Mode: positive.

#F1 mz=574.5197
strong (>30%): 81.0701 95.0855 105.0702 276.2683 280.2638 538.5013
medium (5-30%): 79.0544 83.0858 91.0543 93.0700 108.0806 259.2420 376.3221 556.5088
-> Likely the lipid Cer 37:4;O2 (C37H67NO3, [M+H]+). Estimated probability 0.77. RT 15.4 min.
Fragment ions: 79.0544 = C6H7+ | 81.0701 = C6H9+ | 83.0858 = C6H11+ | 91.0543 = C7H7+ | 93.0700 = C7H9+ | 95.0855 = C7H11+ | 105.0702 = C8H9+ | 108.0806 = C7H10N+ | 259.2420 = C19H31+ | 276.2683 = C19H34N+ | 280.2638 = C18H34NO+ | 376.3221 = C24H42NO2+ | 556.5088 = C37H66NO2+ (loss of H2O)

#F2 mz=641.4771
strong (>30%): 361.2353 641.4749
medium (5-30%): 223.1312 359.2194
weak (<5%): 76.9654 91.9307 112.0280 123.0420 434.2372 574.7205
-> Best ion formula, uncertain: C40H65O6+. Another ion of the same compound would help confirm this. RT 14.7 min.

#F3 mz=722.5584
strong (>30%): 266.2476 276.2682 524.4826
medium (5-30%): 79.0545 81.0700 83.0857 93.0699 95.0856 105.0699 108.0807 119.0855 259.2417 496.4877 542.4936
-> A weak lead: HexCer 36:4;O2, C42H75NO8, [M+H]+. Estimated probability 0.54. RT 14.1 min.
Fragment ions: 79.0545 = C6H7+ | 81.0700 = C6H9+ | 83.0857 = C6H11+ | 93.0699 = C7H9+ | 95.0856 = C7H11+ | 105.0699 = C8H9+ | 108.0807 = C7H10N+ | 119.0855 = C9H11+ | 259.2417 = C19H31+ | 266.2476 = C17H32NO+ | 276.2682 = C19H34N+ | 496.4877 = C35H62N+ | 524.4826 = C36H62NO+ | 542.4936 = C36H64NO2+

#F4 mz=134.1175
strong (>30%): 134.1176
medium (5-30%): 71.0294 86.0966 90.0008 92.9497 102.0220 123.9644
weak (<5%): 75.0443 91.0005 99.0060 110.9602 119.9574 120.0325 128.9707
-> Best ion formula, uncertain: C6H16NO2+. RT 15.5 min.

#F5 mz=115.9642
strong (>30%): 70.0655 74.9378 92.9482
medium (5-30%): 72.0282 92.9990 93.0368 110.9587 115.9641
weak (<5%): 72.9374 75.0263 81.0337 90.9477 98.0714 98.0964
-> Reads as inorganic or metal-containing ion. This scan alone may not settle the call. Estimated probability 0.78. RT 15.7 min.

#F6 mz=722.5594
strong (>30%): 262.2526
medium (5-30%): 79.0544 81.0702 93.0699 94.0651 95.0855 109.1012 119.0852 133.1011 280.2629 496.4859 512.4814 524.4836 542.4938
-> A weak lead: HexCer 36:4;O2, C42H75NO8, [M+H]+. Estimated probability 0.54. RT 14.7 min.
Fragment ions: 79.0544 = C6H7+ | 81.0702 = C6H9+ | 93.0699 = C7H9+ | 94.0651 = C6H8N+ | 95.0855 = C7H11+ | 109.1012 = C8H13+ | 119.0852 = C9H11+ | 133.1011 = C10H13+ | 262.2526 = C18H32N+ | 280.2629 = C18H34NO+ | 496.4859 = C35H62N+ | 512.4814 = C35H62NO+ | 524.4836 = C36H62NO+ | 542.4938 = C36H64NO2+

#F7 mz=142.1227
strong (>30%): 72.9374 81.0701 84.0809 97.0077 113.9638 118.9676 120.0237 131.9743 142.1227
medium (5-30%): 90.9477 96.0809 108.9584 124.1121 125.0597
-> The ion is C8H16NO+. RT 15.8 min.

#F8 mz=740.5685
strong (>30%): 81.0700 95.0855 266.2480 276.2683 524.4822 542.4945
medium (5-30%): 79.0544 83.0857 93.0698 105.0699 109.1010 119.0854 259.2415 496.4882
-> A weak lead: HexCer 36:3;O3, C42H77NO9, [M+H]+. Estimated probability 0.92. RT 14.1 min.
Fragment ions: 79.0544 = C6H7+ | 81.0700 = C6H9+ | 83.0857 = C6H11+ | 93.0698 = C7H9+ | 95.0855 = C7H11+ | 105.0699 = C8H9+ | 109.1010 = C8H13+ | 119.0854 = C9H11+ | 259.2415 = C19H31+ | 266.2480 = C17H32NO+ | 276.2683 = C19H34N+ | 496.4882 = C35H62N+ | 542.4945 = C36H64NO2+

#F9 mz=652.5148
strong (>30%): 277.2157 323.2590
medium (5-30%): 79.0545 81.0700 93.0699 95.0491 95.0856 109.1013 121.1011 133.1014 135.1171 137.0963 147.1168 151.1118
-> Candidate ion formulas, none certain: C38H70NO7+, score 0.85. Under C38H70NO7+: assigned ions: 323.2590 C20H35O3+, 277.2157 C18H29O2+, 151.1118 C10H15O+, 147.1168 C11H15+, 137.0963 C9H13O+, 135.1171 C10H15+, 133.1014 C10H13+, 121.1011 C9H13+, 109.1013 C8H13+, 95.0856 C7H11+, 95.0491 C6H7O+, 93.0699 C7H9+, 81.0700 C6H9+, 79.0545 C6H7+. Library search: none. RT 14.9 min.

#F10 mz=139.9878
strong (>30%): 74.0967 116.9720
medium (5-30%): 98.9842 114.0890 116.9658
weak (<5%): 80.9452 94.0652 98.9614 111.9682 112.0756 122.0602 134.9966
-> Reads as inorganic or metal-containing ion. This scan alone may not settle the call. Estimated probability 0.78. RT 15.8 min.

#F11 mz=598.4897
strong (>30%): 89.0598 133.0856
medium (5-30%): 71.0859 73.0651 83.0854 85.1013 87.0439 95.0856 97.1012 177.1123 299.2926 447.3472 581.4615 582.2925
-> Tentatively CCCCCCCCCCCCCCCOCCOCCOCCOCCOCCOCCOCCOCCO or a related isomer (C31H64O9, [M+NH4]+). Likely class: Organooxygen compounds. Estimated probability 0.65. RT 14.7 min.
Structure candidates for C31H64O9 [M+NH4]+, most likely first: CCCCCCCCCCCCCCCOCCOCCOCCOCCOCCOCCOCCOCCO (65%) | none of these (35%)
Fragment ions: 71.0859 = C5H11+ | 73.0651 = C4H9O+ | 83.0854 = C6H11+ | 85.1013 = C6H13+ | 87.0439 = C4H7O2+ | 95.0856 = C7H11+ | 97.1012 = C7H13+ | 581.4615 = C31H65O9+ (loss of NH3)

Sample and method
Sample origin: Solanum lycopersicum
Mass spectrometer: Q Exactive
Study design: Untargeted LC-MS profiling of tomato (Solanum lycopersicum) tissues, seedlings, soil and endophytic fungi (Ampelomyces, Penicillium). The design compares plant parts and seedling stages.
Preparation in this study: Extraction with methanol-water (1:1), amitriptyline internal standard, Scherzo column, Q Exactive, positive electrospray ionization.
Sample metadata: extract: methanol-water (1:1); method: Scherzo column, positive ESI, Q Exactive; material: Roots
Project: Tomato Endophyte Positive Mode
Accession: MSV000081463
